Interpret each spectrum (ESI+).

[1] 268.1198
strong (>30%): 91.0552 [C7H7+]
medium (5-30%): 79.0173 [C5H3O+] 92.0594 97.0282 [C5H5O2+] 104.9717 105.1445 110.0322 113.0216 [C5H5O3+] 121.0712 141.0719 152.9651 155.0560 168.0579 187.0729 190.0876 [C11H12NO2+ (loss of C2H6O3)] 197.0574 [C13H9O2+ (loss of H9NO3)] 215.0722 [C13H11O3+ (loss of 2 H2O + NH3)] 233.0813 [C13H13O4+ (loss of H2O + NH3)]
Interpretation: Tentative composition C13H18NO5+. Estimated probability 0.76. It comes off at 59 s.

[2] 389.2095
strong (>30%): 160.0756 [C10H10NO+] 254.1372 [C13H20NO4+] 371.1956 [C21H27N2O4+ (loss of H2O)] 389.2079 [precursor]
medium (5-30%): 132.0801 [C9H10N+] 134.0944 142.0648 [C10H8N+] 148.1143 162.0946 173.1593 176.1053 [C11H14NO+] 212.1287 [C11H18NO3+] 236.1291 [C13H18NO3+] 296.1608 353.1843 [C21H25N2O3+ (loss of 2 H2O)] 369.1790
weak (<5%): 130.0659 [C9H8N+] 372.2346
Interpretation: C21H29N2O5+; most likely C21H28N2O5 as [M+H]+. No structure assigned. A better scan would help confirm this. Estimated probability 0.89. It comes off at 93 s.
Structure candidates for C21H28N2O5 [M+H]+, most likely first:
0.11 COC(=O)C1C(O)CCC2CN3CC(O)C4(Nc5ccccc5C4O)C3CC21 (in silico)
0.04 CCC1CN(CCC(=O)c2ccccc2N)C(=O)CC1C(=COC)C(=O)OC
0.85 not listed

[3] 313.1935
strong (>30%): 313.1909 [precursor]
medium (5-30%): 130.0650 [C9H8N+] 143.0730 144.0800 [C10H10N+] 170.0930 172.1023 196.0775 [C13H10NO+]
weak (<5%): 93.0577 95.0885 166.0763 194.0998 196.1115 [C14H14N+] 206.0883 252.1258 253.1492 277.1774 295.1835 [C19H23N2O+ (loss of H2O)] 297.1657
Interpretation: Tentative composition C19H25N2O2+. Estimated probability 0.54. It comes off at 115 s.

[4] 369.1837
strong (>30%): 158.0600 [C10H8NO+] 369.1816 [precursor]
medium (5-30%): 120.0471 130.0659 [C9H8N+] 134.0962 [C9H12N+] 160.0770 [C10H10NO+] 367.1641
weak (<5%): 92.0487 [C6H6N+] 94.0640 [C6H8N+] 107.0929 158.0255 185.0736 199.0828 211.0848 [C13H11N2O+] 212.1259 [C11H18NO3+] 291.1573 [C17H23O4+ (loss of C4H2N2)] 309.1605 [C19H21N2O2+ (loss of C2H4O2)] 351.1692 [C21H23N2O3+ (loss of H2O)]
Interpretation: C21H25N2O4+; most likely C21H24N2O4 as [M+H]+. No structure assigned. Estimated probability 0.78. It comes off at 115 s.
Structure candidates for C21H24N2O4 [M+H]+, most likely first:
0.20 COC(=O)C1C(O)CCC2CN3Cc4c([nH]c5ccccc5c4=O)C3CC21
0.80 not listed

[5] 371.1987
strong (>30%): 371.1998 [precursor]
medium (5-30%): 92.0518 120.0439 [C7H6NO+] 144.0811 [C10H10N+] 160.0737 212.1291 [C11H18NO3+] 252.1588 [C14H22NO3+] 339.1763 353.1862 [C21H25N2O3+ (loss of H2O)]
weak (<5%): 132.0409 132.0815 [C9H10N+] 134.0957 [C9H12N+] 142.0651 [C10H8N+] 161.0780 172.0784 183.0914 [C12H11N2+] 187.0905 226.1434 [C12H20NO3+]
Interpretation: C21H27N2O4+; most likely C21H26N2O4 as [M+H]+. No structure assigned. A better scan would help confirm this. Estimated probability 0.83. It comes off at 121 s.
Structure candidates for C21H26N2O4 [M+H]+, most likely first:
0.20 Yohimbine beta-N-oxide, COC(=O)C1C(O)CCC2C[N+]3([O-])CCc4c([nH]c5ccccc45)C3CC21
0.80 not listed

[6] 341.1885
strong (>30%): 144.0813 [C10H10N+] 341.1877 [precursor]
medium (5-30%): 117.0700 [C9H9+] 145.0838 198.1134 [C10H16NO3+]
weak (<5%): 143.0725
Interpretation: Tentatively Yohimbic Acid, O=C(O)C1C(O)CCC2CN3CCc4c([nH]c5ccccc45)C3CC21 (C20H24N2O3, [M+H]+). Estimated probability 0.51. It comes off at 122 s.
Structure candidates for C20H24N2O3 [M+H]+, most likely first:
0.51 Yohimbic Acid, O=C(O)C1C(O)CCC2CN3CCc4c([nH]c5ccccc45)C3CC21
0.07 O=C(O)C1CCCC2CN3CCc4c([nH]c5ccccc45)C3C(O)C21
0.04 CC1OCC(C(=O)O)C2CC3c4[nH]c5ccccc5c4CCN3CC12 (in silico)
0.38 not listed

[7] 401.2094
strong (>30%): 174.0908 [C11H12NO+] 401.2094 [precursor]
medium (5-30%): 106.0650 [C7H8N+] 159.0682 162.0632 170.0992 175.0912 186.9961 188.0969 221.1047 224.1280 [C12H18NO3+] 240.0881 [C11H14NO5+] 240.1238 [C12H18NO4+] 247.0903 249.1185 288.1646 353.1742 369.1876
Interpretation: [M+H]+ of C22H28N2O5; a weak lead is Reserpic acid, COc1ccc2c3c([nH]c2c1)C1CC2C(CC(O)C(OC)C2C(=O)O)CN1CC3 or something close to it. Estimated probability 0.56. It comes off at 125 s.
Structure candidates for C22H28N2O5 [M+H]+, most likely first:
0.37 Reserpic acid, COc1ccc2c3c([nH]c2c1)C1CC2C(CC(O)C(OC)C2C(=O)O)CN1CC3
0.63 not listed

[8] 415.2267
strong (>30%): 174.0912 [C11H12NO+] 415.2228 [precursor]
medium (5-30%): 159.0670 [C7H11O4+] 175.0939 242.1392 [C12H20NO4+] 254.1393 [C13H20NO4+]
weak (<5%): 131.0741 143.0731 160.0743 [C10H10NO+] 188.1067 [C12H14NO+] 210.1149 222.1116 [C12H16NO3+] 240.1245 [C12H18NO4+] 255.1430
Interpretation: [M+H]+ of C23H30N2O5, probably Methyle reserpate, COC(=O)C1C2CC3c4[nH]c5cc(OC)ccc5c4CCN3CC2CC(O)C1OC. Class: Corynanthean-type alkaloids. Estimated probability 0.73. It comes off at 133 s.
Structure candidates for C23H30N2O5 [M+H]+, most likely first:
0.73 Methyle reserpate, COC(=O)C1C2CC3c4[nH]c5cc(OC)ccc5c4CCN3CC2CC(O)C1OC
0.27 not listed

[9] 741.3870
strong (>30%): 371.1970
medium (5-30%): 160.0750 [C10H10NO+] 212.1252 [C6H18N3O5+] 326.1747 353.1824 354.1967 [C24H24N3+] 370.2212 372.2010 741.3762
weak (<5%): 355.2002 369.2202 371.1471
Interpretation: C42H53N4O8+; most likely C21H26N2O4 as [2M+H]+. No structure assigned. Another ion of the same compound would help confirm this. Estimated probability 0.82. It comes off at 139 s.

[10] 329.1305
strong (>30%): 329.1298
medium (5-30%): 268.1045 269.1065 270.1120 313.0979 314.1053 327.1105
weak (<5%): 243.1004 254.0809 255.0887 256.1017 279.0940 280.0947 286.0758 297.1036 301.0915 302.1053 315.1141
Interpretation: Reads as metal adduct ion. Estimated probability 0.67. It comes off at 157 s.

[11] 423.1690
strong (>30%): 205.0503 [C11H9O4+] 261.1147 [C15H17O4+]
medium (5-30%): 206.0543
weak (<5%): 262.1176
Interpretation: Tentative composition C21H27O9+. Estimated probability 0.56. It comes off at 158 s.

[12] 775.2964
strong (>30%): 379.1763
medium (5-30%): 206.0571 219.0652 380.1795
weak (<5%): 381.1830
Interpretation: Tentative composition C40H48NaO14+. A better scan would help confirm this. Estimated probability 0.80. It comes off at 174 s.

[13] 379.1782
strong (>30%): 191.0338 [C10H7O4+] 379.1768 [precursor]
medium (5-30%): 160.0517 192.0373 205.0496 [C11H9O4+] 206.0569 219.0661 [C12H11O4+]
weak (<5%): 146.0360 177.0538 [C10H9O3+]
Interpretation: [M+H]+ of C20H26O7; probably COc1cc2oc(=O)ccc2cc1C(O)C(OC(=O)CC(C)C)C(C)(C)O or a near isomer. Class: Coumarins and derivatives. Estimated probability 0.79. It comes off at 175 s.
Structure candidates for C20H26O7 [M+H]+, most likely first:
0.12 COc1cc2oc(=O)ccc2cc1C(O)C(OC(=O)CC(C)C)C(C)(C)O
0.07 CCC(C)C(=O)OC(C(O)c1cc2ccc(=O)oc2cc1OC)C(C)(C)O
0.81 not listed

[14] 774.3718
strong (>30%): 379.1784
medium (5-30%): 205.0485 [C11H9O4+] 219.0672 259.0964 [C15H15O4+] 303.1217 [C17H19O5+] 378.1598 [C12H28NO12+] 380.1811
weak (<5%): 175.0410 308.1056 [C22H14NO+]
Interpretation: Tentative composition C40H56NO14+. Estimated probability 0.59. It comes off at 182 s.

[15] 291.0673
strong (>30%): 178.0773 179.0843 291.0653 [precursor]
medium (5-30%): 161.0222 [C9H5O3+] 189.0692 [C15H9+] 207.0810 [C15H11O+ (loss of C3O3)] 217.0645 [C16H9O+ (loss of C2H2O3)] 218.0725 234.0669 235.0745 [C16H11O2+ (loss of C2O2)] 245.0608 [C17H9O2+ (loss of CH2O2)] 263.0700 [C17H11O3+ (loss of CO)]
weak (<5%): 129.0353 [C9H5O+] 165.0718 180.0885 181.0655 191.0869 [C15H11+ (loss of C3O4)] 264.0721
Interpretation: C18H11O4+; most likely C18H10O4 as [M+H]+. No structure assigned. Estimated probability 0.83. It comes off at 201 s.
Structure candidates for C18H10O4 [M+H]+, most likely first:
0.25 8-(2-oxochromen-8-yl)chromen-2-one, O=c1ccc2cccc(-c3cccc4ccc(=O)oc34)c2o1
0.07 Lachnanthopyrone, O=C1C(O)=Cc2coc(=O)c3ccc(-c4ccccc4)c1c23
0.05 7-oxo-3-phenylfuro[3,2-g]chromene-5-carbaldehyde, O=Cc1cc(=O)oc2cc3occ(-c4ccccc4)c3cc12
0.63 not listed

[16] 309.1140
strong (>30%): 175.0397 [C10H7O3+]
medium (5-30%): 145.0396 160.0139 161.0594 [C10H9O2+] 176.0413 178.0256 309.1137 [precursor]
weak (<5%): 91.0544 [C7H7+]
Interpretation: Tentative composition C19H17O4+. Estimated probability 0.65. It comes off at 212 s.
Structure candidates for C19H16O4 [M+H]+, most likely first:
0.19 O-Methylpongamol, COC(=CC(=O)c1ccc2occc2c1OC)c1ccccc1
0.11 COc1ccc(C=CC(=O)c2ccc3occc3c2OC)cc1 (in silico)
0.70 not listed

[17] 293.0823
strong (>30%): 277.0482 [C17H9O4+ (loss of CH4)] 278.0567 293.0833 [precursor]
medium (5-30%): 145.0271 [C9H5O2+] 165.0724 166.0750 221.0582 [C15H9O2+ (loss of C3H4O2)] 222.0650 249.0530 [C16H9O3+ (loss of C2H4O)] 250.0615
weak (<5%): 153.9336 193.0613
Interpretation: [M+H]+ of C18H12O4; a weak lead is karanjin, COc1c(-c2ccccc2)oc2c(ccc3occc32)c1=O or something close to it. Class: Flavonoids. Estimated probability 0.69. It comes off at 237 s.
Structure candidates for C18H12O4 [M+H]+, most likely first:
0.48 karanjin, COc1c(-c2ccccc2)oc2c(ccc3occc32)c1=O
0.13 7-methoxy-8-phenylfuro[3,2-h]chromen-6-one, COc1c(-c2ccccc2)oc2c(ccc3ccoc32)c1=O
0.09 Ponganone XI, COc1c(-c2ccccc2)oc2cc3occc3cc2c1=O
0.04 CCc1c(C2=C=CC=C2)oc2c(cc(O)c3occc32)c1=O (in silico)
0.26 not listed

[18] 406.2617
strong (>30%): 151.0751 [C9H11O2+ (piece *Cc1ccc(OC)c(OC)c1)] 181.0849 [C10H13O3+ (piece *Cc1cc(OC)c(OC)c(OC)c1)] 389.2342 [C23H33O5+ (loss of NH3)]
medium (5-30%): 136.0513 152.0785 164.0839 165.0918 [C10H13O2+] 166.0617 221.1541 [C14H21O2+ (piece *CC(C)C(C)Cc1ccc(OC)c(OC)c1)] 251.1651 [C15H23O3+ (piece *CC(C)C(C)Cc1cc(OC)c(OC)c(OC)c1)]
Interpretation: [M+NH4]+ of C23H32O5, probably COc1ccc(CC(C)C(C)Cc2cc(OC)c(OC)c(OC)c2)cc1OC. Class: Dibenzylbutane lignans. Estimated probability 0.74. It comes off at 243 s.
Structure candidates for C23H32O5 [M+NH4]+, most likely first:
0.74 COc1ccc(CC(C)C(C)Cc2cc(OC)c(OC)c(OC)c2)cc1OC
0.26 not listed

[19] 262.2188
strong (>30%): 107.0499 [C7H7O+] 262.2171 [precursor]
medium (5-30%): 79.0503 84.0810 [C5H10N+] 91.0535 [C7H7+] 95.0497 [C6H7O+] 105.0443 112.0751 [C6H10NO+] 138.0904 [C8H12NO+] 151.0992 152.1078 [C9H14NO+] 177.1296 194.1886 [C13H24N+ (loss of C4H4O)] 234.2220 [C16H28N+ (loss of CO)]
weak (<5%): 95.0860 [C7H11+] 97.0917 134.0600 [C8H8NO+] 170.9563
Interpretation: A weak lead: FA 12:3 amide of piperidine, C17H27NO, [M+H]+. Estimated probability 0.76. It comes off at 250 s.

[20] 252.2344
strong (>30%): 252.2321 [precursor]
medium (5-30%): 81.0334 [C5H5O+] 95.0854 [C7H11+] 98.0603 [C5H8NO+] 154.1189 196.1700 [C12H22NO+ (loss of C4H8)]
weak (<5%): 72.0485 81.0614 86.0386 95.0557 97.0641 [C6H9O+] 99.0373 109.1000 [C8H13+] 126.0873 137.1350 140.1419 [C9H18N+] 178.0546 196.2091
Interpretation: Probably FA 12:2 amide of isobutylamine, C16H29NO, as [M+H]+. Estimated probability 0.80. It comes off at 254 s.

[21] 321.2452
strong (>30%): 321.2437 [precursor]
medium (5-30%): 107.0865 [C8H11+] 193.0870 [C11H13O3+]
weak (<5%): 81.0682 [C6H9+] 105.0698 [C8H9+] 108.0894 110.0578 115.0575 117.0686 [C9H9+] 121.1026 [C9H13+] 123.0805 [C8H11O+] 135.1214 137.0618 145.0999 [C11H13+] 149.0943 [C10H13O+] 155.0687 [C8H11O3+] 163.0745 [C10H11O2+] 163.1109 [C11H15O+]
Interpretation: Tentative composition C20H33O3+. Estimated probability 0.66. It comes off at 257 s.

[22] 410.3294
strong (>30%): 248.2048 291.2322 [C19H31O2+] 293.2476 [C19H33O2+] 392.3172 [C24H42NO3+ (loss of H2O)]
medium (5-30%): 109.0659 [C7H9O+] 109.1022 [C8H13+] 127.1027 165.1252 195.1319 207.1367 [C13H19O2+] 220.2118 248.1617 263.2330 266.2112 [C16H28NO2+] 275.2386 [C19H31O+] 292.2353 319.2237 374.3082 [C24H40NO2+ (loss of 2 H2O)]
Interpretation: Tentative composition C24H44NO4+. Estimated probability 0.54. It comes off at 272 s.

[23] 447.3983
strong (>30%): 374.3071 [C24H40NO2+ (loss of C4H11N)]
medium (5-30%): 204.1381 [C13H18NO+] 220.1350 [C13H18NO2+] 248.1999 [C16H26NO+] 250.2204 262.2566 276.1980 [C17H26NO2+] 290.2472 [C19H32NO+] 318.2467 346.3116 [C23H40NO+] 348.3287 [C23H42NO+ (loss of C5H9NO)] 375.3098 447.4002
weak (<5%): 206.1530 [C13H20NO+] 234.1485 [C14H20NO2+] 290.2180 318.3179 [C22H40N+]
Interpretation: Tentative composition C28H51N2O2+. Estimated probability 0.70. It comes off at 276 s.

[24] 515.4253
strong (>30%): 232.1696 [C15H22NO+] 288.2316 [C19H30NO+] 358.2744 [C23H36NO2+] 389.3200 398.3429 [C27H44NO+] 414.3373 [C27H44NO2+]
medium (5-30%): 189.1146 257.1768 260.1658 [C16H22NO2+] 290.2451 [C19H32NO+] 316.2303 [C20H30NO2+] 342.2837 359.2810 390.3222 399.3489 415.3434 442.3301 [C28H44NO3+ (loss of C4H11N)] 515.4231 [precursor]
Interpretation: C32H55N2O3+; most likely C32H54N2O3 as [M+H]+. No structure assigned. Estimated probability 0.74. It comes off at 288 s.

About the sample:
MS platform: Maxis II HD Bruker q-TOF
Preparation in this study: Pooled pure compounds per plate column, analysed by LC-ESI-MS/MS on a Maxis II HD Bruker q-TOF in positive mode with one LC method.
Run type: standard
Material: 1,4-dihydroxyanthracene-9,10-dione
Project: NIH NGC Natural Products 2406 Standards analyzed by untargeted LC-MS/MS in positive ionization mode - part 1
